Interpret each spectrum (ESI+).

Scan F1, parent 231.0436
136.1049[1]|140.9935[1]|141.9832[1]|142.9910[6] "C4H3N2O2S+ (loss of C4H8O2)"|143.0107[1]|146.0350[2]|155.9991[4] "C5H4N2O2S+•"|159.0054[2]|160.0384[1]|161.0017[22] "C4H5N2O3S+ (loss of C4H6O)"|164.0457[1]|171.0223[5] "C6H7N2O2S+ (loss of C2H4O2)"|171.0413[1]|178.0245[1]|187.0425[3]|187.0616[12]|189.0328[8] "C6H9N2O3S+ (loss of C2H2O)"|189.0876[1]|190.0848[1]|191.0248[2]|192.9794[1]|199.0284[8]|199.0474[1]|203.0148[1]|214.0644[1]|214.0844[4]|229.0462[2]|231.0437[100] "C8H11N2O4S+ (precursor)"
-> Ion formula probably C8H11N2O4S+. This spectrum alone may not be enough to confirm it. Retention 1.0 min.

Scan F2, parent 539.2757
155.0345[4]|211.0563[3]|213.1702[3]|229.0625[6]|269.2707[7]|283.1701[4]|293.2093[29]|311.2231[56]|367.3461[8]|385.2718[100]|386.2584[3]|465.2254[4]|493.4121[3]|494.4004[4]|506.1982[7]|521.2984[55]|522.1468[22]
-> Ion formula probably C28H44O8P+. Retention 3.0 min.

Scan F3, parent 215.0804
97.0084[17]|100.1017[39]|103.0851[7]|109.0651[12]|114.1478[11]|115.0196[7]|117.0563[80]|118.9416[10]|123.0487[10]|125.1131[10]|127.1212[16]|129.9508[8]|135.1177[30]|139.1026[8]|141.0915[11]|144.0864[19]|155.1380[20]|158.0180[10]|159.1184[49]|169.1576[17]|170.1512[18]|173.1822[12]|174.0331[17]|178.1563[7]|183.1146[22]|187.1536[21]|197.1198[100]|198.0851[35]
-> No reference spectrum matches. No formula scored well. Low-mass fragments fit 141.0915 C8H13O2+, 109.0651 C7H9O+. Retention 2.7 min.

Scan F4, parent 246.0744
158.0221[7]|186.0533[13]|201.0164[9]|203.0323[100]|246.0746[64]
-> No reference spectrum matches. No formula scored well. Losses from the precursor: C2H4O2 to 186.0533. Retention 1.6 min.

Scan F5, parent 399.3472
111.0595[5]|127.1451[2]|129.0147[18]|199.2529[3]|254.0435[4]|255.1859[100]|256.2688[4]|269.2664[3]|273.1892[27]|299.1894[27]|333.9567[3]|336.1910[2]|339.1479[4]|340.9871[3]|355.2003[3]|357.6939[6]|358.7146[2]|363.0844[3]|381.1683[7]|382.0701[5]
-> Composition C24H47O4+; not identified further. A better scan would help confirm this. Much of the strong signal is not assigned to this ion. Retention 1.0 min.

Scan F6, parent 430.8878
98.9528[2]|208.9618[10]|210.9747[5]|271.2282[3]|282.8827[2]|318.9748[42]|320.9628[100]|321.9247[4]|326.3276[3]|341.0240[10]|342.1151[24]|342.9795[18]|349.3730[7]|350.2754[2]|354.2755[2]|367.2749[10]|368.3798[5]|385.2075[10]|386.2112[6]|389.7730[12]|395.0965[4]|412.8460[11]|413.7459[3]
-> Reads as inorganic or metal-containing ion. A better scan would help confirm this. Retention 1.4 min.

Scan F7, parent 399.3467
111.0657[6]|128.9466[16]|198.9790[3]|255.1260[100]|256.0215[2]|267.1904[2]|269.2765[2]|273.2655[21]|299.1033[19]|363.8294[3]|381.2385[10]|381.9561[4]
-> Ion formula probably C24H47O4+. A better scan would help confirm this. Much of the strong signal is not assigned to this ion. Retention 2.1 min.

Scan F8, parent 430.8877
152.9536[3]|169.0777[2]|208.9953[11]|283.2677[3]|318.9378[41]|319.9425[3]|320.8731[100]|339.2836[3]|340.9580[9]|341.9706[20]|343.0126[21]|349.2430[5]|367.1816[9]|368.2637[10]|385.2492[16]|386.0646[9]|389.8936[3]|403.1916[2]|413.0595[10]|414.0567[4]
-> Reads as inorganic or metal-containing ion. A better scan would help confirm this. Retention 2.4 min.

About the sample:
Species: Mus musculus
Acquired on: LTQ Orbitrap Velos Pro
Method: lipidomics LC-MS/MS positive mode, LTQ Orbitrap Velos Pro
Time: 7 days
Material: lung
Dataset: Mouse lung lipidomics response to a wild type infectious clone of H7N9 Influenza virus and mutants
Tags: omics, lipidomics, H7N9
